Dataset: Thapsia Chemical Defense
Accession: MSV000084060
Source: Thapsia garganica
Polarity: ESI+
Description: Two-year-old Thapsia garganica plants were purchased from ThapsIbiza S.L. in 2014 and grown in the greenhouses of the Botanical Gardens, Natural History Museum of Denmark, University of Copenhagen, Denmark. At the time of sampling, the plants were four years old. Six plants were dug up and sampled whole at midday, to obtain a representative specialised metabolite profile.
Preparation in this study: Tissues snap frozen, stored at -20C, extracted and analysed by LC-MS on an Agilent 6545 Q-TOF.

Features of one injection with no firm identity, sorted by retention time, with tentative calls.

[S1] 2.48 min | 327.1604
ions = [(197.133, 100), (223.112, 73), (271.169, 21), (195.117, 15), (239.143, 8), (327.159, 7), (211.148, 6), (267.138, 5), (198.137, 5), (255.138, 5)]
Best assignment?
Tentative composition C20H23O4+.
Peak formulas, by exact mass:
- 195.117 = C15H15+
- 197.133 = C15H17+
- 211.148 = C16H19+
- 223.112 = C16H15O+
- 239.143 = C17H19O+
- 255.138 = C17H19O2+
- 267.138 = C18H19O2+
- 271.169 = C18H23O2+
- 327.159 = C20H23O4+ (precursor)

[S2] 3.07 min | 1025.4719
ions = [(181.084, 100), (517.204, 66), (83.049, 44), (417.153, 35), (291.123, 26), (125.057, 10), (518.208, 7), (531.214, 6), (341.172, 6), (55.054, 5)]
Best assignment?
Small ions: 83.049 C5H7O+, 55.054 C4H7+.

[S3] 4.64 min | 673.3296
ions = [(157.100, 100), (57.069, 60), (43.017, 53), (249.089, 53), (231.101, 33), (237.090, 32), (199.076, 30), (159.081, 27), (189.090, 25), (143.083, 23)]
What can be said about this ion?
Small ions: 157.100 C12H13+, 57.069 C4H9+, 43.017 C2H3O+.

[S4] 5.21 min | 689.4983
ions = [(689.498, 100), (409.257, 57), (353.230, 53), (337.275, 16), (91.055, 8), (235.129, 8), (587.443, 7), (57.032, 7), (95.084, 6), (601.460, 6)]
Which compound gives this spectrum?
Tentative composition C39H70NaO8+.
Peak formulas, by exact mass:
- 91.055 = C7H7+
- 95.084 = C7H11+
- 235.129 = C12H20NaO3+
- 689.498 = C39H70NaO8+ (precursor)

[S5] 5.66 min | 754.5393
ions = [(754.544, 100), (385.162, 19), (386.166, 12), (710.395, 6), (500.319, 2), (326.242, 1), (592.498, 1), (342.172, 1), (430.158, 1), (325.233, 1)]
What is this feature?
Probably HexCer 34:1;O4, C40H77NO10, as [M+Na]+. Another ion of the same compound would help confirm this.
Peak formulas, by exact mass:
- 325.233 = C17H34NaO4+
- 754.544 = C40H77NNaO10+ (precursor)

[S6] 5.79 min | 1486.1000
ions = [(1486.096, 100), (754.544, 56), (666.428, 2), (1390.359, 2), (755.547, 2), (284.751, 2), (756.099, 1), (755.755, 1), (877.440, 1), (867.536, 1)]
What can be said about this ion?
Composition C80H154N2NaO20+; not identified further. Another ion of the same compound would help confirm this.

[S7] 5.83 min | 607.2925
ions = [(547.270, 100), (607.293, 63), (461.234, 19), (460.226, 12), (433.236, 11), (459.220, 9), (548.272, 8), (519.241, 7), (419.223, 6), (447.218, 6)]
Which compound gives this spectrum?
Tentative composition C36H39N4O5+.
Candidates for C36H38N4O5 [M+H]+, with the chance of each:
- C=Cc1c(C)c2cc3nc(c4c5[nH]c(cc6nc(cc1[nH]2)C(C)=C6CC)c(C)c5=C(O)C4C(=O)OC)C(CCC(=O)OC)C=3C, p=7%
- C=CC1=C(C)c2cc3[nH]c(cc4c(CCC(=O)O)c(C)c(cc5nc(cc1n2)C(C)=C5C=C)n4CCO)c(CCC(=O)O)c3C, p=6%
- not listed, p=87%
Peak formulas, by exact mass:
- 460.226 = C32H30NO2+
- 461.234 = C30H29N4O+
- 547.270 = C34H35N4O3+
- 607.293 = C36H39N4O5+ (precursor)

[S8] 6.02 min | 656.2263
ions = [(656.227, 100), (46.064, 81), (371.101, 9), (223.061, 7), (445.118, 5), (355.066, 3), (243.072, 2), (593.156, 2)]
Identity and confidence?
Small ions: 46.064 C2H8N+. Tentative formulas, best first: C40H34NO8+ 0.11.

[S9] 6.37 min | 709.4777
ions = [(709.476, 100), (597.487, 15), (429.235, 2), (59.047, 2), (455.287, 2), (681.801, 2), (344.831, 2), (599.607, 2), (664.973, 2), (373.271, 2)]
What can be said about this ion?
Tentative composition C38H71NaO8P+.

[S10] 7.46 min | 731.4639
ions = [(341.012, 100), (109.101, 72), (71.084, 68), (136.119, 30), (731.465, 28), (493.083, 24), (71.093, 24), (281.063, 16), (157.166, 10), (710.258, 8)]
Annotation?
Small ions: 109.101 C8H13+, 71.084 C5H11+.

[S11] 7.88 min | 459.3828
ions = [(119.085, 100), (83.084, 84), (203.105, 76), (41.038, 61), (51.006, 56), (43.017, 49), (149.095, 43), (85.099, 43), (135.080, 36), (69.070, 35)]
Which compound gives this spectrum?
Tentative composition C30H51O3+.
Candidates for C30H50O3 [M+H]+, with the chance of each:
- CC(=O)OC1CCC2(C)C(CCC3C4CCC(C(C)CCC(C)C(C)C)C4(C)CC(=O)C32)C1, p=14%
- CC(=O)OC1CCC2(C)C(CCC3C4CCC(C(C)CCC(C)C(C)C)C4(C)CC4OC432)C1, p=6%
- CC(=O)OC1CCC2(C)C(CCC3C2CC(=O)C2(C)C(C(C)CCC(C)C(C)C)CCC32)C1, p=4%
- not listed, p=76%
Peak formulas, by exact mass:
- 41.038 = C3H5+
- 43.017 = C2H3O+
- 69.070 = C5H9+
- 83.084 = C6H11+
- 119.085 = C9H11+
- 135.080 = C9H11O+
- 149.095 = C10H13O+
- 203.105 = C13H15O2+

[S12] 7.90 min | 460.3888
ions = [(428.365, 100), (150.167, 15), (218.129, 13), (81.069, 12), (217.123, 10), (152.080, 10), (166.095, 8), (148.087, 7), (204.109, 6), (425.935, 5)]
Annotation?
Tentative composition C30H51O3+. What was isolated is the M+1 isotope of that ion.

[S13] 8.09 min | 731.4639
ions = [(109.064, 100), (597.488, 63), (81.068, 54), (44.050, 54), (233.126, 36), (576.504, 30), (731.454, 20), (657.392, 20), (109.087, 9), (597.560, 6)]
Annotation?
Small ions: 44.050 C2H6N+.

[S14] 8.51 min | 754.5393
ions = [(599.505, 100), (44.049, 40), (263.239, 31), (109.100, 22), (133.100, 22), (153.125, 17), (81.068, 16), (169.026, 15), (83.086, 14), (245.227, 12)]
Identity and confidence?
Likely formula C42H76NO8P ([M+H]+, ion C42H77NO8P+). Class: Glycerophospholipids.
Candidates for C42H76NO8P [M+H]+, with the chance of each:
- CCCCCC=CCC=CCCCCCCCC(=O)OCC(COP(=O)(O)OCCNC)OC(=O)CCCCCCCC=CCC=CCCCCC, p=30%
- not listed, p=70%
Peak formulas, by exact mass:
- 44.049 = C2H6N+
- 83.086 = C6H11+
- 109.100 = C8H13+
- 133.100 = C10H13+
- 169.026 = C4H10O5P+
- 245.227 = C18H29+
- 599.505 = C39H67O4+

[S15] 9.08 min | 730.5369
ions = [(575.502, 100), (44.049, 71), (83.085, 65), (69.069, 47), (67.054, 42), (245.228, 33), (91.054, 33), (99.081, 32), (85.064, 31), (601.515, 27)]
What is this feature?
Tentative composition C40H77NO8P+.
Peak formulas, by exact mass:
- 67.054 = C5H7+
- 69.069 = C5H9+
- 83.085 = C6H11+
- 85.064 = C5H9O+
- 91.054 = C7H7+
- 99.081 = C6H11O+
- 575.502 = C37H67O4+
- 601.515 = C39H69O4+

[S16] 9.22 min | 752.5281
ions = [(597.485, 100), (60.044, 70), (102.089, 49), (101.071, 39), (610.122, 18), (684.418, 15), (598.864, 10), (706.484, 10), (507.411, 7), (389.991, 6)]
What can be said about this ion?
Losses from the precursor: C2H6O to 706.484. Small ions: 101.071 C4H9N2O+, 60.044 C2H6NO+.

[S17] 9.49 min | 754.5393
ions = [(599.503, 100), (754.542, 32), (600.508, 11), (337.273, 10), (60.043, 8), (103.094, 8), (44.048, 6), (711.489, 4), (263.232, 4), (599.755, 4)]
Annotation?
Tentative composition C42H77NO8P+. Class: Glycerophospholipids.
Candidates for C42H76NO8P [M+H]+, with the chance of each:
- CCCCCC=CCC=CCCCCCCCC(=O)OCC(COP(=O)(O)OCCNC)OC(=O)CCCCCCCC=CCC=CCCCCC, p=15%
- not listed, p=85%
Peak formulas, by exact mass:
- 44.048 = C2H6N+
- 337.273 = C21H37O3+
- 599.503 = C39H67O4+
- 711.489 = C40H72O8P+
- 754.542 = C42H77NO8P+ (precursor)
